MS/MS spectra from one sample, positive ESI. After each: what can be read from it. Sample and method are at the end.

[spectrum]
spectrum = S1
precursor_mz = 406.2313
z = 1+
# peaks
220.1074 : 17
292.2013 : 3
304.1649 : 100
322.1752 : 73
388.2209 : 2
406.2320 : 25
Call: Tentative formulas, best first: C21H32N3O5+ (score 0.68, explains 100%). If right, neutral C21H31N3O5, [M+H]+. Assuming C21H32N3O5+: main product ions: 322.1752 C16H24N3O4+, 304.1649 C16H22N3O3+, 220.1074 C11H14N3O2+. Observed at 2.8 min.

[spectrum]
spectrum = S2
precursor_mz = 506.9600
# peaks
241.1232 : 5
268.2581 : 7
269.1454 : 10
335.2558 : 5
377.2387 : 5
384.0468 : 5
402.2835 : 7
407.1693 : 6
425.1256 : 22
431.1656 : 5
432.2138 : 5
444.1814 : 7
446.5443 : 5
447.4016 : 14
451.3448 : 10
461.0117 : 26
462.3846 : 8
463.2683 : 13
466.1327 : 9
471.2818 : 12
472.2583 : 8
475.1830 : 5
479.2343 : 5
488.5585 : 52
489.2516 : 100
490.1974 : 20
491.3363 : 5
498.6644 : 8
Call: Reads as inorganic or metal-containing ion. A better scan would help confirm this. Observed at 3.0 min.

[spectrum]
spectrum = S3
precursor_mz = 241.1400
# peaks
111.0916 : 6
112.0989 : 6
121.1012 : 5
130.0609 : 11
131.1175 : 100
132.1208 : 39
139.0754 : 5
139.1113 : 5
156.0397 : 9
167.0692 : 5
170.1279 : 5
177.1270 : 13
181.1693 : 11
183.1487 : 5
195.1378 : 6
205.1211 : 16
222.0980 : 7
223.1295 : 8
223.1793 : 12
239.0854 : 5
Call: Small ions: 170.1279 C8H16N3O+, 131.1175 C6H15N2O+. Observed at 3.0 min.

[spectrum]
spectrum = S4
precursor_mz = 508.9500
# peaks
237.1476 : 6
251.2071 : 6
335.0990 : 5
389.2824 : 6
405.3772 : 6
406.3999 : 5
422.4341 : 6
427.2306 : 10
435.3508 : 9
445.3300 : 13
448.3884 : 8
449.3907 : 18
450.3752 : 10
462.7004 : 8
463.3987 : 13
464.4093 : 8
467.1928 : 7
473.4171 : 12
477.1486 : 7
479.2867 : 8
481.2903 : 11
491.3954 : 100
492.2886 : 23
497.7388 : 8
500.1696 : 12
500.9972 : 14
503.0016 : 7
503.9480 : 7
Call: Reads as inorganic or metal-containing ion. A better scan would help confirm this. Observed at 3.0 min.

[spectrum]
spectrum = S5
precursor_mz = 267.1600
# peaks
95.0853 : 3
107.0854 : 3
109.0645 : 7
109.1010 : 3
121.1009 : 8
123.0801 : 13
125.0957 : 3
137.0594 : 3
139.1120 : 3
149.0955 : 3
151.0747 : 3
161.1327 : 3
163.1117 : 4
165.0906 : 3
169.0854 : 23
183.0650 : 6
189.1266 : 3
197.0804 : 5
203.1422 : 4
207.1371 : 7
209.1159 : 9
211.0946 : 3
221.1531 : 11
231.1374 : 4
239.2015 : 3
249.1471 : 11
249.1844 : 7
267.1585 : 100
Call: Small ions: 163.1117 C11H15O+, 161.1327 C12H17+, 139.1120 C9H15O+, 123.0801 C8H11O+, 121.1009 C9H13+, 109.1010 C8H13+, 109.0645 C7H9O+, 107.0854 C8H11+, 95.0853 C7H11+. Observed at 3.1 min.

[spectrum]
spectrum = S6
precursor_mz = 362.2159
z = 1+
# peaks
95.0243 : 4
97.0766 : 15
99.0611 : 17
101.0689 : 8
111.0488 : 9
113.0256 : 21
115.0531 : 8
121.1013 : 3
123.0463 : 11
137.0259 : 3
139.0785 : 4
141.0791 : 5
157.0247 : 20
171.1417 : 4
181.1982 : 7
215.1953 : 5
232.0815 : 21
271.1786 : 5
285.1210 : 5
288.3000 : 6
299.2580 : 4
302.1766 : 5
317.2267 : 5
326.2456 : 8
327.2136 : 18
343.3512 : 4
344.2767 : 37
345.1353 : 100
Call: Composition C17H32NO7+; not identified further. A better scan would help confirm this. Much of the strong signal is not assigned to this ion. Observed at 3.2 min.

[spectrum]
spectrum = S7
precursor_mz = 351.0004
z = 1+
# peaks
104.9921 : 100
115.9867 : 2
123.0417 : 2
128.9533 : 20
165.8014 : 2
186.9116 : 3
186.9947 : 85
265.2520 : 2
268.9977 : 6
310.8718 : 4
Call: Likely salt cluster ion: C8H12O8Na5+. Observed at 3.4 min.

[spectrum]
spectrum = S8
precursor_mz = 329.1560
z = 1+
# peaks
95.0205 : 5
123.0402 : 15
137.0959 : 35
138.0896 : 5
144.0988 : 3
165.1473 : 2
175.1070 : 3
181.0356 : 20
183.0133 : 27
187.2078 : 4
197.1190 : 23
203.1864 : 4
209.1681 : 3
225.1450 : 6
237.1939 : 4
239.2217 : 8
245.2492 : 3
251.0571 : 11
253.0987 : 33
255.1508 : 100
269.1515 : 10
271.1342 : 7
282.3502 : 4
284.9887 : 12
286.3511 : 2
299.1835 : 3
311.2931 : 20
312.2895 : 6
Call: Ion formula probably C14H26NaO7+. A better scan would help confirm this. Much of the strong signal is not assigned to this ion. Observed at 3.5 min.

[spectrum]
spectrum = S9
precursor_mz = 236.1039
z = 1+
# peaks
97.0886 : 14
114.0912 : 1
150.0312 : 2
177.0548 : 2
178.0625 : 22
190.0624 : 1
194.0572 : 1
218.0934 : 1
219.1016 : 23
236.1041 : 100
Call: Tentative formulas, best first: C14H15NNaO+ (score 0.12, explains 100%). Observed at 3.5 min.

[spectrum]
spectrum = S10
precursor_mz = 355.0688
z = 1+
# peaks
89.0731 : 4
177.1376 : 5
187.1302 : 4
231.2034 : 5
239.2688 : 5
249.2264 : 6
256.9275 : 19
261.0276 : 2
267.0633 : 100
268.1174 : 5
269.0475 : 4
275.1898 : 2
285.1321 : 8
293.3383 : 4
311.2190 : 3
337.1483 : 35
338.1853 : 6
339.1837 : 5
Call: Reads as siloxane background ion. A better scan would help confirm this. Observed at 3.8 min.

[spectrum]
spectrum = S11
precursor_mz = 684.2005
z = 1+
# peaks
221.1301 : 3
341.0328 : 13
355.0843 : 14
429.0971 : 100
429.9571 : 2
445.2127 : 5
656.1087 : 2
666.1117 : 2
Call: Reads as siloxane background ion. A better scan would help confirm this. Observed at 3.8 min.

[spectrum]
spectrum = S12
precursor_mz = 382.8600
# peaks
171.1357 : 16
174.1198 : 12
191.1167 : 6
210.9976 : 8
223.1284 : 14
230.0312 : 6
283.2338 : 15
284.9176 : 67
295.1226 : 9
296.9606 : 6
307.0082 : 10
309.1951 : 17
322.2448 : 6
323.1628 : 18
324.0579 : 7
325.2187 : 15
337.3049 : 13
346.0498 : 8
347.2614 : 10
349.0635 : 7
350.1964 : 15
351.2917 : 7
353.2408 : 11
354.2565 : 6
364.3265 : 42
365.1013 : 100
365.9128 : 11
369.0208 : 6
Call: Reads as inorganic or metal-containing ion. A better scan would help confirm this. Observed at 3.8 min.

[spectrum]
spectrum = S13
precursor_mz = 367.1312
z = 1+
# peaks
90.0549 : 9 C3H8NO2+
91.0541 : 3
114.0370 : 6 C5H8NS+
116.0704 : 8 C5H10NO2+
160.0424 : 100 C6H10NO2S+
172.0422 : 2
176.0703 : 7 C10H10NO2+
200.0371 : 5 C8H10NO3S+
203.0810 : 4 C11H11N2O2+
208.0963 : 8 C11H14NO3+
217.0636 : 43
218.0476 : 3
220.0421 : 18 C11H10NO2S+
232.0634 : 5 C9H14NO4S+
234.0578 : 9 C12H12NO2S+
317.0946 : 5 C16H17N2O3S+ (loss of CH6O2)
335.1053 : 27 C16H19N2O4S+ (loss of CH4O)
367.1329 : 5 precursor
Call: [M+H]+ of C17H22N2O5S; a weak lead is COC(=O)C(NC(=O)Cc1ccccc1)C1NC(C(=O)O)C(C)(C)S1 or something close to it. Class: Carboxylic acids and derivatives. Observed at 3.9 min.
Possible structures for C17H22N2O5S [M+H]+ (probability): 42% COC(=O)C(NC(=O)Cc1ccccc1)C1NC(C(=O)O)C(C)(C)S1; 58% other

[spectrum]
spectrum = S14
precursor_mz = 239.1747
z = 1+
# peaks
120.0416 : 1
123.0804 : 1 C8H11O+
123.1165 : 12 C9H15+
124.1117 : 1 C8H14N+
125.0960 : 1 C8H13O+
133.0855 : 7
138.1275 : 1 C9H16N+
139.1112 : 1 C9H15O+
140.1429 : 4 C9H18N+ (loss of C4H5NO2)
155.0446 : 1
164.1432 : 1 C11H18N+ (loss of C2H5NO2)
166.0859 : 8 C9H12NO2+ (loss of C4H11N)
166.1223 : 2 C10H16NO+ (loss of C3H7NO)
175.1480 : 1
177.0763 : 1
179.1064 : 1 C11H15O2+ (loss of C2H8N2)
181.0840 : 2
182.1170 : 1 C10H16NO2+ (loss of C3H7N)
182.1534 : 6 C11H20NO+ (loss of C2H3NO)
196.1692 : 2 C12H22NO+ (loss of HNCO)
206.1021 : 2
207.0736 : 6
221.1163 : 2
221.1513 : 1
221.2014 : 2
222.1479 : 1 C13H20NO2+ (loss of NH3)
222.1848 : 4
239.1750 : 100 precursor
Call: Ion formula probably C13H23N2O2+. Observed at 4.0 min.
Possible structures for C13H22N2O2 [M+H]+ (probability): 17% 1-(2,2,6,6-tetramethylpiperidin-4-yl)pyrrolidine-2,5-dione, CC1(C)CC(N2C(=O)CCC2=O)CC(C)(C)N1; 4% 1-(2,2,6,6-tetramethylpiperidin-4-yl)pyrrolidine-2,4-dione, CC1(C)CC(N2CC(=O)CC2=O)CC(C)(C)N1; 79% other

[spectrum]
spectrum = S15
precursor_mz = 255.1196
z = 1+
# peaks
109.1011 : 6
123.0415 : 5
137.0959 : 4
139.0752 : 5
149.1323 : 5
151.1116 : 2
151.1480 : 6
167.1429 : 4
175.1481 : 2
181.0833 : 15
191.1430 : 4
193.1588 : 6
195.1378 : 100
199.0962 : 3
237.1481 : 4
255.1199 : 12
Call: Small ions: 109.1011 C8H13+. Observed at 4.1 min.

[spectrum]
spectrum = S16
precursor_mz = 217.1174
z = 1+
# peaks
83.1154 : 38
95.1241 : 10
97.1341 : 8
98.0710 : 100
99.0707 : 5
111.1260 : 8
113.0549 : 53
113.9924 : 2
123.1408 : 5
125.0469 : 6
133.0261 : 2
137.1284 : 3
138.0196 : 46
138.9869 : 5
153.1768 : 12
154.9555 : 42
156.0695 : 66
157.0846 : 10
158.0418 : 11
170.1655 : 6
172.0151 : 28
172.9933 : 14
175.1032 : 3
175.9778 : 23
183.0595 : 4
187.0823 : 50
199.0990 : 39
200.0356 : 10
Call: Composition C9H17N2O4+; not identified further. A better scan would help confirm this. Much of the strong signal is not assigned to this ion. Observed at 4.3 min.

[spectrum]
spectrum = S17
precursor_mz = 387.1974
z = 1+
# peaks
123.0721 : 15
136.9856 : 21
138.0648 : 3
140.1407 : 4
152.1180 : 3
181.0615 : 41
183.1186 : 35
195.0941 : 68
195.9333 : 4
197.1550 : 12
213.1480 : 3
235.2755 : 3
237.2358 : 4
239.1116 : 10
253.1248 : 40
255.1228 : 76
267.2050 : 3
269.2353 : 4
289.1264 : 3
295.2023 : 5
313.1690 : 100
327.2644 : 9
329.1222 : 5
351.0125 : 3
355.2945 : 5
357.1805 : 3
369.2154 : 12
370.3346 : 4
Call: Ion formula probably C17H32NaO8+. A better scan would help confirm this. Observed at 4.4 min.

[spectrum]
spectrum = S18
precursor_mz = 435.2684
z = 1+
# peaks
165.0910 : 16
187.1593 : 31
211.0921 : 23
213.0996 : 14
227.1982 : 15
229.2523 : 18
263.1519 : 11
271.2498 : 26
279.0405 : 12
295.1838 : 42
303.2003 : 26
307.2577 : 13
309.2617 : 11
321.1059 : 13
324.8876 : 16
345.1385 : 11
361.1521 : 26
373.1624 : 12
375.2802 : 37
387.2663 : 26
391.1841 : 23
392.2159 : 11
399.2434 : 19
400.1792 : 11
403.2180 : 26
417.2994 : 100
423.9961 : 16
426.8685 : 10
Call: Precursor loses CH4S to 387.2663. Observed at 4.5 min.

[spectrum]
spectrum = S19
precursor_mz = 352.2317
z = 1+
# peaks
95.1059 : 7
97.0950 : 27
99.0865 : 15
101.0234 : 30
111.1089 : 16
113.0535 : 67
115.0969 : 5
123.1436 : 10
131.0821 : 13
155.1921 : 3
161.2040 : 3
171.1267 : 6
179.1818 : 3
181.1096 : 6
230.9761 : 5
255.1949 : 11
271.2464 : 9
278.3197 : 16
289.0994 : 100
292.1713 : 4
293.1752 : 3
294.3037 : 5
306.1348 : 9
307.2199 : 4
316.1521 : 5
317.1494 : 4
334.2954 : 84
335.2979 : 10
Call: Ion formula probably C16H34NO7+. A better scan would help confirm this. Much of the strong signal is not assigned to this ion. Observed at 4.5 min.

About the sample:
Species: Homo sapiens
Instrument: LTQ Orbitrap Velos
Run details: method: lipidomics, positive mode, LTQ Orbitrap Velos, HSS T3 column; material: primary human airway epithelial cells; time: 12 h; extract: MPLEx chloroform/methanol, organic phase; treatment: mock infection
Dataset: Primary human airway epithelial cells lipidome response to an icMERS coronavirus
